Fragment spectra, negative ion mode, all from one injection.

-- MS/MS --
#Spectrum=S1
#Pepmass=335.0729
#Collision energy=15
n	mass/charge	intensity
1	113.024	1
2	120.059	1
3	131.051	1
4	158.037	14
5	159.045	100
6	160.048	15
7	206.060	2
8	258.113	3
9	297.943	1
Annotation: Tentative formulas, best first: C11H15N2O10- 0.65; C13H20O6PS- 0.24. If right, neutral C11H16N2O10, [M-H]-. RT 5.1 min.

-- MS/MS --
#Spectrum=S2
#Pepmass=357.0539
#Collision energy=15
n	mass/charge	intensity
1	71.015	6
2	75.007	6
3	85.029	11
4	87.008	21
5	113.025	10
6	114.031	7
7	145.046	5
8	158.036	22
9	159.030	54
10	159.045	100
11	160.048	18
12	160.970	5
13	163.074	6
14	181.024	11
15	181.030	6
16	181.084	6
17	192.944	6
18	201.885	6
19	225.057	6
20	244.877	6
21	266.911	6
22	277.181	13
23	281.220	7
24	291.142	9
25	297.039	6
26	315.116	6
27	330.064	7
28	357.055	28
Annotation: Mass differences fit C6H8O6 to 181.024. RT 5.1 min.

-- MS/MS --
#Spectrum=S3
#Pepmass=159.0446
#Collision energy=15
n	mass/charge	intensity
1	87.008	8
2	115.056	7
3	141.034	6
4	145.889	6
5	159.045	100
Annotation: C10H7O2-; most likely C10H8O2 as [M-H]-. No structure assigned. RT 5.7 min.

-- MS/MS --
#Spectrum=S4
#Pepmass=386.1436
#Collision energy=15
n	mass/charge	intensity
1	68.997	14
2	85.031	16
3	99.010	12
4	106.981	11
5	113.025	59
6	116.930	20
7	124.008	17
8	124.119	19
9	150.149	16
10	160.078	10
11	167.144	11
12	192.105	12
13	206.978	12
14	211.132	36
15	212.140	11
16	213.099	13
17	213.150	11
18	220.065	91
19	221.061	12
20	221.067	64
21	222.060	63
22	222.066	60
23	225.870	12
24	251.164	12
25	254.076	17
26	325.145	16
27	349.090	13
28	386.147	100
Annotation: No annotation. RT 5.8 min.

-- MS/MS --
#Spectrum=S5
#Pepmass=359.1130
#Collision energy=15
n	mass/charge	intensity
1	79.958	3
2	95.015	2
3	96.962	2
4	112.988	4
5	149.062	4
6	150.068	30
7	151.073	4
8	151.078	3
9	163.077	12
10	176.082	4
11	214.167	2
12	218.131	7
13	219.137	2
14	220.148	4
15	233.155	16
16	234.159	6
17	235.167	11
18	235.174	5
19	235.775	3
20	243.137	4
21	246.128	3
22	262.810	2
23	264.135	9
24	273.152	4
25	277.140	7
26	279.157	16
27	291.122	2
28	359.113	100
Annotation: Ion formula C19H19O7-; adduct and structure open. This ion alone may not settle the call. RT 5.8 min.

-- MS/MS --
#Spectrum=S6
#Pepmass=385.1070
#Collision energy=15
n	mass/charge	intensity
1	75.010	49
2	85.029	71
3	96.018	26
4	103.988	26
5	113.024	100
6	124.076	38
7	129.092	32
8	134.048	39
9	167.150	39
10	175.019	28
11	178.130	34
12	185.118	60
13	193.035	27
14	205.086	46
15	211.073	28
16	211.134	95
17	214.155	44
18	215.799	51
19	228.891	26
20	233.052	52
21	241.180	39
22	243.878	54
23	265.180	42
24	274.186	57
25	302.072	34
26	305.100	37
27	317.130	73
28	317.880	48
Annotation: Unknown. The spectrum may be mixed. RT 5.9 min.

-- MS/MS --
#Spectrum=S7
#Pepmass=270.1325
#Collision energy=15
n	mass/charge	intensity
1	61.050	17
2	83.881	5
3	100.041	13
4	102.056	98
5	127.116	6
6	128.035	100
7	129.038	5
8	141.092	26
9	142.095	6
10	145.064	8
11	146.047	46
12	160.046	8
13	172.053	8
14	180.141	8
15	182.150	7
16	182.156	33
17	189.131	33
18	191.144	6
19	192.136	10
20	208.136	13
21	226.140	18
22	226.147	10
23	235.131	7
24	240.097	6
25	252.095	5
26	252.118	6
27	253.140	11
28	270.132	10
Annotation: Tentative formulas, best first: C13H20NO5- 0.85. If right, neutral C13H21NO5, [M-H]-. Under C13H20NO5-: fragment formulas: 182.156 C11H20NO-, 146.047 C5H8NO4-, 141.092 C8H13O2-, 128.035 C5H6NO3-, 102.056 C4H8NO2-, 100.041 C4H6NO2-. RT 6.0 min.

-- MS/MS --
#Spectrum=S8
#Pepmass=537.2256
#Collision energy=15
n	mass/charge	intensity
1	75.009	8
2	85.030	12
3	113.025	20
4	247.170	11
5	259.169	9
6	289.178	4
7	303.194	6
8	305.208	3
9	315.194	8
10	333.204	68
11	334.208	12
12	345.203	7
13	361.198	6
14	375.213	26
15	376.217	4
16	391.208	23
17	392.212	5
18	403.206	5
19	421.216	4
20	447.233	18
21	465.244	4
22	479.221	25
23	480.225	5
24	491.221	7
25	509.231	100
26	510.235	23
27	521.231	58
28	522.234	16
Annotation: Tentative formulas, best first: C29H33N2O8- 0.16. Mass differences fit CO to 509.231. RT 6.2 min.

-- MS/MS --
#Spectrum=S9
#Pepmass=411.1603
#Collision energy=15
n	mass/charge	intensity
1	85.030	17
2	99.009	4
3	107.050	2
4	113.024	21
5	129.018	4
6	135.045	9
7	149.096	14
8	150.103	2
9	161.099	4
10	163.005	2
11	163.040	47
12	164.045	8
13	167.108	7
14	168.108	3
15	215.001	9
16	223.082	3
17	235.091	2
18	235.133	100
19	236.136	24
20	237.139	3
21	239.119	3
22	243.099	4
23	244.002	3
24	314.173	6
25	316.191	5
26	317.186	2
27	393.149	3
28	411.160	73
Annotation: Tentative composition C18H28NaO9-. This ion alone may not settle the call. RT 6.3 min.
Annotated peaks: 411.160 = C18H28NaO9- (precursor); 235.133 = C12H20NaO3-; 167.108 = C10H15O2-; 163.040 = C9H7O3-; 149.096 = C10H13O-; 135.045 = C8H7O2-; 113.024 = C5H5O3-; 99.009 = C4H3O3-; 85.030 = C4H5O2-

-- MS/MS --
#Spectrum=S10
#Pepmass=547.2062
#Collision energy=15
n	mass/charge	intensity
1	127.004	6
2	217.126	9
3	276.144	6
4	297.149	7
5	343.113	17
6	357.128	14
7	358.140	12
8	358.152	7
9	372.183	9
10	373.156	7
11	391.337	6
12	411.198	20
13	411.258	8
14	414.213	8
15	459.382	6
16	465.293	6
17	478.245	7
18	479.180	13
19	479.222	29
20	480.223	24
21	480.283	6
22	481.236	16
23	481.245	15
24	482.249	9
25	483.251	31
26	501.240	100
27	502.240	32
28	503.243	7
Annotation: Unknown. RT 6.6 min.

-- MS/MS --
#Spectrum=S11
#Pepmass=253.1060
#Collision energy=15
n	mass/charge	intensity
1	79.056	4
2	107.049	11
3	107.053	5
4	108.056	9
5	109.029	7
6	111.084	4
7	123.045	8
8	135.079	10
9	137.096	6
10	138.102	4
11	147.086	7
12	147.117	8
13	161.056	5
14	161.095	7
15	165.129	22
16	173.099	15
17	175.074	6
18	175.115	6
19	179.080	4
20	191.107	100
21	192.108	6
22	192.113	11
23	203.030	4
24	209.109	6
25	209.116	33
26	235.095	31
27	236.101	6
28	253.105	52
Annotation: Tentative formulas, best first: C7H18N4O4P- 0.50. If right, neutral C7H19N4O4P, [M-H]-. Under C7H18N4O4P-: fragments: 235.095 C7H16N4O3P-, 138.102 C7H12N3-, 108.056 C5H6N3-. Mass differences fit H2O to 235.095, CO2 to 209.116, C6H10O4 to 107.049. RT 6.7 min.

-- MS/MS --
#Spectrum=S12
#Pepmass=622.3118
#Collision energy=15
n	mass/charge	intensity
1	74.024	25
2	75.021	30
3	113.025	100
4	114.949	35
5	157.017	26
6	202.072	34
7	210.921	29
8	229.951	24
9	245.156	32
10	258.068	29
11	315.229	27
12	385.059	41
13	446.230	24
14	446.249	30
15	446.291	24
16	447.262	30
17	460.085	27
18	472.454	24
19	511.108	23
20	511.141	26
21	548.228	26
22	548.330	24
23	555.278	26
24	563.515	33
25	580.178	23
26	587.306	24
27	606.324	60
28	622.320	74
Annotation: Not annotated. RT 6.8 min.

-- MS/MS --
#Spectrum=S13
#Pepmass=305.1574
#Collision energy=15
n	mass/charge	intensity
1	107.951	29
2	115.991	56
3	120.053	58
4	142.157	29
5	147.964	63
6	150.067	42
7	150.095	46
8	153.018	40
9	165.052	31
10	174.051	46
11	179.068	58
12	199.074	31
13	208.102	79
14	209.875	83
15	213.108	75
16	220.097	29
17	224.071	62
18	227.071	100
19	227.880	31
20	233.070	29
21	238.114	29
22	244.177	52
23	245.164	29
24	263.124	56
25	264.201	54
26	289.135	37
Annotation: Tentative composition C14H25O7-. This scan alone may not settle the call. Much of the strong signal is not assigned to this ion. RT 6.8 min.

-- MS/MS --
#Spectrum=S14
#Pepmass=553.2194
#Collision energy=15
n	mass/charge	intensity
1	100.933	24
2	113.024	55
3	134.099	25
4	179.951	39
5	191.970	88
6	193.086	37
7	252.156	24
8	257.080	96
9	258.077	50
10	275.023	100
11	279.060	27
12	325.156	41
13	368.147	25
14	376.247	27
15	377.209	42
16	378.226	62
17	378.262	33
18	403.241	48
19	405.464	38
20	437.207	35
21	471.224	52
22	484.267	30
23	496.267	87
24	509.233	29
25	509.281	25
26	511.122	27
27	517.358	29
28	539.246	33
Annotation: Mass differences fit CO2 to 509.233. RT 7.0 min.

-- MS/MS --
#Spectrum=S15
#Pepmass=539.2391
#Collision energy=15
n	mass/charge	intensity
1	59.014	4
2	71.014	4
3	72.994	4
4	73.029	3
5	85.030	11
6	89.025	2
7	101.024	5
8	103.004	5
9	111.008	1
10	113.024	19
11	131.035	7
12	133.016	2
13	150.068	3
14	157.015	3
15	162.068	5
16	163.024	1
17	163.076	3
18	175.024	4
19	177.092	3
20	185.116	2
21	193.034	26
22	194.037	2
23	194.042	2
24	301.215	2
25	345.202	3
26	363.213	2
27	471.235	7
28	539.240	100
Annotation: Not annotated. RT 7.2 min.

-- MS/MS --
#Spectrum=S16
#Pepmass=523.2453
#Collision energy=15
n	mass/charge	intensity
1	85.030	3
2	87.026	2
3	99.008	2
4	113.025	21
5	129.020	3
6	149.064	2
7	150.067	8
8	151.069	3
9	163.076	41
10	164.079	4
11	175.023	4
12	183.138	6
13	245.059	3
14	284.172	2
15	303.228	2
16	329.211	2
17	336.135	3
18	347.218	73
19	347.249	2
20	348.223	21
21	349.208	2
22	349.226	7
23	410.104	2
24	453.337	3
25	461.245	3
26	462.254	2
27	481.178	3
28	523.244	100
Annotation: Unassigned. RT 7.3 min.

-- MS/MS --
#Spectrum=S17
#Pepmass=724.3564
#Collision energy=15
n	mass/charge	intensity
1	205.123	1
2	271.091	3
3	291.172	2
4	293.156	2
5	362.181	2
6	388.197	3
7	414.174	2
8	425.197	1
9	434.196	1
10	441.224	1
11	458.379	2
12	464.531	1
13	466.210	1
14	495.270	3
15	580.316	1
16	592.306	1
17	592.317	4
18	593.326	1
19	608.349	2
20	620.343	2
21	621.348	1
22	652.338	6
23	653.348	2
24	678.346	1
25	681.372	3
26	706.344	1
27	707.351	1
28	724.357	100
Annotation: Tentative formulas, best first: C36H54NO14- 0.50. If right, neutral C36H55NO14, [M-H]-. Under C36H54NO14-: main product ions: 706.344 C36H52NO13-, 678.346 C35H52NO12-, 652.338 C33H50NO12-, 620.343 C33H50NO10-, 608.349 C32H50NO10-, 592.317 C31H46NO10-, 580.316 C30H46NO10-, 466.210 C23H32NO9-, 425.197 C25H29O6-, 388.197 C18H30NO8-, 362.181 C16H28NO8-, 293.156 C20H21O2-, 205.123 C13H17O2-. Mass differences fit H2O to 706.344, C5H8O4 to 592.317. RT 7.4 min.

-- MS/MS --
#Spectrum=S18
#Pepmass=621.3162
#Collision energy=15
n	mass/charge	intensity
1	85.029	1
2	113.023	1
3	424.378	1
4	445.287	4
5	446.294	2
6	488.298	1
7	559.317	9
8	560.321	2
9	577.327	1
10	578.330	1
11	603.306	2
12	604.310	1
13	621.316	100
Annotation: Mass differences fit H2O to 603.306, CO2 to 577.327, C6H8O6 to 445.287. RT 7.9 min.

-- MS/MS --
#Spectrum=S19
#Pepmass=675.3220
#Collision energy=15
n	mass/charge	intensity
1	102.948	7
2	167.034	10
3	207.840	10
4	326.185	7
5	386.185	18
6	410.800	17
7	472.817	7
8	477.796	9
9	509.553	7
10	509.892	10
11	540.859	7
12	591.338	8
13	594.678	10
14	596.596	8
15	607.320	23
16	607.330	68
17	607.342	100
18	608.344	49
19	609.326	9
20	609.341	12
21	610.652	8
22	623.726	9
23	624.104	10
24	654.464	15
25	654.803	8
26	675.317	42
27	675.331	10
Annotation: Tentative formulas, best first: C36H53O8P2- 0.22. RT 8.0 min.

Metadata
Instrument: Waters SYNAPT G2-S
